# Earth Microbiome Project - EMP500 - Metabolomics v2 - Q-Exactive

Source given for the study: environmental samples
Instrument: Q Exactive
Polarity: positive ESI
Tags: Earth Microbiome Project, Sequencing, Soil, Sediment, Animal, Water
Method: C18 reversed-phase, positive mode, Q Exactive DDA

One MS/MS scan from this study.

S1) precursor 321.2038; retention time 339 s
55.0547 47 C4H7+
67.0546 57 C5H7+
69.0702 49 C5H9+
81.0700 94 C6H9+
83.0857 48 C6H11+
93.0699 70 C7H9+
95.0491 68 C6H7O+
95.0855 83 C7H11+
107.0855 61 C8H11+
109.1011 46 C8H13+
119.0854 61 C9H11+
121.1011 45
123.0803 52 C8H11O+ (loss of C9H19NaO3)
125.0960 50 C8H13O+ (loss of C9H17NaO3)
133.1010 53 C10H13+ (loss of C7H17NaO4)
137.0960 67 C9H13O+ (loss of C8H17NaO3)
145.1012 47 C11H13+ (loss of C6H17NaO4)
149.0961 51 C10H13O+ (loss of C7H17NaO3)
163.1116 63 C11H15O+ (loss of C6H15NaO3)
177.1272 64 C12H17O+ (loss of C5H13NaO3)
275.2005 198
321.2043 999 C17H30NaO4+ (precursor)
Assignment: Best ion formula, uncertain: C17H30NaO4+. This ion alone may not settle the call. Confidence 0.70.
